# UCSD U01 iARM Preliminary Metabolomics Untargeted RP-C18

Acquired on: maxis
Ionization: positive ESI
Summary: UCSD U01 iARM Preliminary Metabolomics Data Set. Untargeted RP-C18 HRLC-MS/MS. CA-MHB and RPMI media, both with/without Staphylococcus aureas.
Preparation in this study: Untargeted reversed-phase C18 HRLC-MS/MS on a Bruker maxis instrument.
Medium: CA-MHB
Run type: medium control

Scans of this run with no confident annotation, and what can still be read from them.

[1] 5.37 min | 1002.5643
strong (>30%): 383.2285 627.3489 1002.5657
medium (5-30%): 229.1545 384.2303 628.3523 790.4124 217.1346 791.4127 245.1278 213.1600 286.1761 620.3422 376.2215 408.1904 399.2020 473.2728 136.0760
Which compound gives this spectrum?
Fragments: 217.1346 C13H17N2O+, 136.0760 C8H10NO+. C52H76N9O11+; most likely C52H75N9O11 as [M+H]+. No structure assigned. Estimated probability 0.88.

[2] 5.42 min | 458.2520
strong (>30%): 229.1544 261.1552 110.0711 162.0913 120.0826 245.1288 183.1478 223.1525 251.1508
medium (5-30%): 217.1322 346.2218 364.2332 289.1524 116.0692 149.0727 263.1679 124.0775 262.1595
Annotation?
Low-mass fragments fit 116.0692 C5H10NO2+.

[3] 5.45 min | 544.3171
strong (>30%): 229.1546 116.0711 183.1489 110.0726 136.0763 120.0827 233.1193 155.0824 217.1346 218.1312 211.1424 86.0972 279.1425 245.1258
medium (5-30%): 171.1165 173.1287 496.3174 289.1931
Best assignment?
Neutral losses: CH4S to 496.3174. Low-mass fragments fit 116.0711 C5H10NO2+, 86.0972 C5H12N+. Commonly read as 86.0972 (leucine or isoleucine immonium), though other structures fit.

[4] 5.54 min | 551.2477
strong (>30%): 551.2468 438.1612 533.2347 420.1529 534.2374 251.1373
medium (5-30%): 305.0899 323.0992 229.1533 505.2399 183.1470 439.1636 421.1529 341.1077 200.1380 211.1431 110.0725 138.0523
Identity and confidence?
Neutral losses: H2O to 533.2347, CH2O2 to 505.2399. Assigned ions: 533.2347 C27H34N4NaO6+, 505.2399 C26H34N4NaO5+, 420.1529 C21H23N3NaO5+. C27H36N4NaO7+; most likely C27H36N4O7 as [M+Na]+. No structure assigned. Estimated probability 0.77.

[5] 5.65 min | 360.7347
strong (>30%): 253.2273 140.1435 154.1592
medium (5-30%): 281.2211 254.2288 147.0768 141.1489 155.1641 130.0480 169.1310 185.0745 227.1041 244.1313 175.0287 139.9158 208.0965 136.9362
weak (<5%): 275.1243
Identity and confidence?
Low-mass fragments fit 154.1592 C10H20N+, 140.1435 C9H18N+.

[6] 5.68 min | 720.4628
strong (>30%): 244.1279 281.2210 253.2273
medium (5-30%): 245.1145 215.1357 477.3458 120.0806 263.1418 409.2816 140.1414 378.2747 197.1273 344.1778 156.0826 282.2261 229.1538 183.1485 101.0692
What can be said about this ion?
Unknown.

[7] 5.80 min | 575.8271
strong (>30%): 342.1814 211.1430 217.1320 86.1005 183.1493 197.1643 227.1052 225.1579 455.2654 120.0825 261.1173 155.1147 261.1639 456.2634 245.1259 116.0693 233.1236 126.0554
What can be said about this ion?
Low-mass fragments fit 116.0693 C5H10NO2+.

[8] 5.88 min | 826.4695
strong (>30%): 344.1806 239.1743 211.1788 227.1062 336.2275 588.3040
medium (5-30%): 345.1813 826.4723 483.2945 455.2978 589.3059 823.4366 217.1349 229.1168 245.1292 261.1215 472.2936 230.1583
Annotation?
C42H64N7O10+; most likely C42H63N7O10 as [M+H]+. No structure assigned. A better scan would help confirm this. Estimated probability 0.76.

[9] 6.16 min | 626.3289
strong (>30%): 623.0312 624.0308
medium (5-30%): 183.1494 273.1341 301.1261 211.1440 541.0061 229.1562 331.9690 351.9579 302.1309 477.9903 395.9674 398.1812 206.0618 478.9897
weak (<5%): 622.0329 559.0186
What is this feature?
Fragment formulas: 229.1562 C11H21N2O3+, 211.1440 C11H19N2O2+, 183.1494 C10H19N2O+. C31H44N7O7+; most likely C31H43N7O7 as [M+H]+. No structure assigned. Some main peaks are unassigned, so the spectrum may be mixed.

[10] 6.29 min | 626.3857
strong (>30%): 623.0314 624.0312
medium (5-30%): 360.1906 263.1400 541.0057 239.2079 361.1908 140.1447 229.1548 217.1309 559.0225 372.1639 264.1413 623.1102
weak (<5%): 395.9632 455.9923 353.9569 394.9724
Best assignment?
Fragment formulas: 372.1639 C18H22N5O4+, 263.1400 C14H19N2O3+, 229.1548 C11H21N2O3+, 217.1309 C8H17N4O3+, 140.1447 C9H18N+. Tentative composition C34H52N5O6+. Some main peaks are unassigned, so the spectrum may be mixed.

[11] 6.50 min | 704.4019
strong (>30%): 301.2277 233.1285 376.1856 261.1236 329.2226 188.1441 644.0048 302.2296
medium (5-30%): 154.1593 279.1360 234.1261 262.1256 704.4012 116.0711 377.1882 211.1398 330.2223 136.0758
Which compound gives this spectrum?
Peaks explained: 261.1236 C14H17N2O3+, 233.1285 C13H17N2O2+, 211.1398 C6H19N4O4+, 188.1441 C13H18N+, 154.1593 C10H20N+, 116.0711 C5H10NO2+. C39H54N5O7+; most likely C39H53N5O7 as [M+H]+. No structure assigned. Class: Carboxylic acids and derivatives. Estimated probability 0.79.

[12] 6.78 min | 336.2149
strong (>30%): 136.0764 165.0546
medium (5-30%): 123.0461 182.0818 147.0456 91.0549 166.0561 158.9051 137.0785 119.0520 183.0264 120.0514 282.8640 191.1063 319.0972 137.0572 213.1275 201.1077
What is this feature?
Peaks explained: 182.0818 C9H12NO3+, 165.0546 C9H9O3+, 147.0456 C9H7O2+, 136.0764 C8H10NO+, 123.0461 C7H7O2+, 91.0549 C7H7+. [M+H]+ of C19H29NO4, probably C10:0 N-Acyl Tyrosine, CCCCCCCCCC(=O)NC(Cc1ccc(O)cc1)C(=O)O. Estimated probability 0.82.
Possible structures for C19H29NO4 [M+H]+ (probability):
- C10:0 N-Acyl Tyrosine, CCCCCCCCCC(=O)NC(Cc1ccc(O)cc1)C(=O)O (82%)
- other (18%)

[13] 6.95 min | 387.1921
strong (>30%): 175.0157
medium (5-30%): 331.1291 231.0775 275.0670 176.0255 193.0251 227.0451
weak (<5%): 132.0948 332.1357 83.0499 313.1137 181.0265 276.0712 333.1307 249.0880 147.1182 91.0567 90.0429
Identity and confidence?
Neutral losses: C4H8 to 331.1291. Assigned ions: 331.1291 C15H24O6P+, 275.0670 C11H16O6P+, 231.0775 C10H16O4P+, 227.0451 C10H12O4P+, 193.0251 C6H10O5P+, 175.0157 C6H8O4P+. Tentative composition C19H32O6P+. Estimated probability 0.66.
Possible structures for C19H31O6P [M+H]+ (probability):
- CC(C)(C)c1ccc(OP2(=O)OCC(CO)(CO)CO2)c(C(C)(C)C)c1 (in silico) (18%)
- other (82%)

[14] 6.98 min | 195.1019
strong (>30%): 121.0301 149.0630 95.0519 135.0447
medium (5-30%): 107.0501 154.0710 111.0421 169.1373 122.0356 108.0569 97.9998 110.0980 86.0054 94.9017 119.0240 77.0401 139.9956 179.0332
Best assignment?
Peaks explained: 135.0447 C8H7O2+, 121.0301 C7H5O2+. Tentative composition C11H15O3+.

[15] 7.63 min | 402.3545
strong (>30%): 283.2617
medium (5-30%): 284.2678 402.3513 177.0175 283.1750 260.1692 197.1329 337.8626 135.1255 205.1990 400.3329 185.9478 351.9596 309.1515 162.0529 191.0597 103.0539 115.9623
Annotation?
[M]+ of C23H48NO4; a weak lead is 2-hexadecanoyloxyethyl-bis(2-hydroxyethyl)-methylazanium, CCCCCCCCCCCCCCCC(=O)OCC[N+](C)(CCO)CCO or something close to it. A better scan would help confirm this. Estimated probability 0.63.
Possible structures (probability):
- 2-hexadecanoyloxyethyl-bis(2-hydroxyethyl)-methylazanium, CCCCCCCCCCCCCCCC(=O)OCC[N+](C)(CCO)CCO as [M]+ (63%)
- 2-[2-[2-(methylamino)ethoxy]ethoxy]ethyl hexadecanoate, CCCCCCCCCCCCCCCC(=O)OCCOCCOCCNC as [M+H]+ (3%)
- other (34%)

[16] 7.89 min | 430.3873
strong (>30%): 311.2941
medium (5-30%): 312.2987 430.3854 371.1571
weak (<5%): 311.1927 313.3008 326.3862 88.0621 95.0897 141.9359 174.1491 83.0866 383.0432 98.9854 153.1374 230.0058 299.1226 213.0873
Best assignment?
[M]+ of C25H52NO4; a weak lead is bis(2-hydroxyethyl)-methyl-(2-octadecanoyloxyethyl)azanium, CCCCCCCCCCCCCCCCCC(=O)OCC[N+](C)(CCO)CCO or something close to it. Estimated probability 0.57.
Possible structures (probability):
- bis(2-hydroxyethyl)-methyl-(2-octadecanoyloxyethyl)azanium, CCCCCCCCCCCCCCCCCC(=O)OCC[N+](C)(CCO)CCO as [M]+ (57%)
- 2-(2-prop-2-enoxyethoxy)ethyl octadecanoate, C=CCOCCOCCOC(=O)CCCCCCCCCCCCCCCCC as [M+NH4]+ (4%)
- 2-[2-[2-(methylamino)ethoxy]ethoxy]ethyl octadecanoate, CCCCCCCCCCCCCCCCCC(=O)OCCOCCOCCNC as [M+H]+ (3%)
- other (36%)

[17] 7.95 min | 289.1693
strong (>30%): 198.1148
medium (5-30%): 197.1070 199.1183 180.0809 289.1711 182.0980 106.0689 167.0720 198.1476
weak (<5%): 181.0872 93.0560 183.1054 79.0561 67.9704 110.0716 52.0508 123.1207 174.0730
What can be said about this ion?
Fragment formulas: 197.1070 C13H13N2+, 182.0980 C13H12N+, 180.0809 C13H10N+. Tentatively DTPD, Cc1ccccc1Nc1ccc(Nc2ccccc2C)cc1 (C20H20N2, [M+H]+). Class: Benzene and substituted derivatives. Estimated probability 0.65.
Possible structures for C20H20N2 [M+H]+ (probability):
- DTPD, Cc1ccccc1Nc1ccc(Nc2ccccc2C)cc1 (65%)
- 1-N,4-N-bis(4-methylphenyl)benzene-1,4-diamine, Cc1ccc(Nc2ccc(Nc3ccc(C)cc3)cc2)cc1 (8%)
- 1-N,4-N-bis(3-methylphenyl)benzene-1,4-diamine, Cc1cccc(Nc2ccc(Nc3cccc(C)c3)cc2)c1 (3%)
- other (24%)

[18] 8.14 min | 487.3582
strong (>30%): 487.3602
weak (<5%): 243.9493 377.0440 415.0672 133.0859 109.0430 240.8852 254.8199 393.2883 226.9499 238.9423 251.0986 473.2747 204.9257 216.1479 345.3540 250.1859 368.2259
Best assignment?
Tentative composition C25H52NaO7+. This ion alone may not settle the call.

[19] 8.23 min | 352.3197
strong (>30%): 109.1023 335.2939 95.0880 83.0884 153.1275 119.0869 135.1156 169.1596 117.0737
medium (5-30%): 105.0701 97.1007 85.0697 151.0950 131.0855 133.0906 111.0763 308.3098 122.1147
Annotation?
Neutral losses: NH3 to 335.2939. Fragments: 335.2939 C22H39O2+, 169.1596 C11H21O+, 153.1275 C10H17O+, 135.1156 C10H15+, 119.0869 C9H11+, 109.1023 C8H13+. Tentative composition C22H42NO2+. Estimated probability 0.68.

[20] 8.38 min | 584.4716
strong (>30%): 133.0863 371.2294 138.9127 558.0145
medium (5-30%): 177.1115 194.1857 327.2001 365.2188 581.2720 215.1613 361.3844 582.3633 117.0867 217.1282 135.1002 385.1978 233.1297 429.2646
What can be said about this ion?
Fragments: 371.2294 C16H35O9+, 133.0863 C6H13O3+. C30H66NO9+; most likely C30H62O9 as [M+NH4]+. No structure assigned.

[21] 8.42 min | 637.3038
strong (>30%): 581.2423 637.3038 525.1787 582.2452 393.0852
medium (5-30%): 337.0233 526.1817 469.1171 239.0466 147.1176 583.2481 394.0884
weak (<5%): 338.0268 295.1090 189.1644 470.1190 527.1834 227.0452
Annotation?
Neutral losses: C4H8 to 581.2423. Assigned ions: 581.2423 C29H43O8P2+, 525.1787 C25H35O8P2+, 469.1171 C21H27O8P2+, 393.0852 C15H23O8P2+. Tentative composition C33H51O8P2+. Estimated probability 0.58.

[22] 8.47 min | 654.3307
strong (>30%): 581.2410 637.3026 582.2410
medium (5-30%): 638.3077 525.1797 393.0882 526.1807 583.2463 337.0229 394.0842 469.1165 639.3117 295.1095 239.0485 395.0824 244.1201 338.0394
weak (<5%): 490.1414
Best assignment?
Neutral losses: NH3 to 637.3026. Tentative composition C33H54NO8P2+. This spectrum alone may not be enough to confirm it. Estimated probability 0.58.

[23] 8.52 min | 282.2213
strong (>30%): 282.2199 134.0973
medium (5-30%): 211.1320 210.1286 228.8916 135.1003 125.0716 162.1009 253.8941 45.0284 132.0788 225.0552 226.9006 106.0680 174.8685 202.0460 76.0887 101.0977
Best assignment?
Fragments: 210.1286 C15H16N+, 134.0973 C9H12N+. [M+H]+ of C20H27N; probably DBDPA, CC(C)(C)c1ccc(Nc2ccc(C(C)(C)C)cc2)cc1 or a near isomer. Estimated probability 0.75.
Possible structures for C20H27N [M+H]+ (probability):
- DBDPA, CC(C)(C)c1ccc(Nc2ccc(C(C)(C)C)cc2)cc1 (43%)
- N-phenyl-4-(2,4,4-trimethylpentan-2-yl)aniline, CC(C)(C)CC(C)(C)c1ccc(Nc2ccccc2)cc1 (14%)
- other (43%)

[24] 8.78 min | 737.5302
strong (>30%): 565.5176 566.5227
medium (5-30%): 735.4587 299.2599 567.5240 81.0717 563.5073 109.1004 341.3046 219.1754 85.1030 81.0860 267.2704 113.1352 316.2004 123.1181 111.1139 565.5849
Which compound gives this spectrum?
Fragment formulas: 563.5073 C36H67O4+, 299.2599 C18H35O3+, 109.1004 C8H13+, 81.0717 C6H9+. C39H78O10P+; most likely C39H77O10P as [M+H]+. No structure assigned. Class: Glycerophospholipids. Estimated probability 0.75.

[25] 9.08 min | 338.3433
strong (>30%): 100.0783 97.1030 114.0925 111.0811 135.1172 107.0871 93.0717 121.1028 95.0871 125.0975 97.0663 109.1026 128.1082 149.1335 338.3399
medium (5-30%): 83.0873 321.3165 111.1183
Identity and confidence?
Neutral losses: NH3 to 321.3165. Fragments: 114.0925 C6H12NO+, 111.0811 C7H11O+, 97.1030 C7H13+. Tentatively the lipid FA 22:1 amide (C22H43NO, [M+H]+). Estimated probability 0.50.
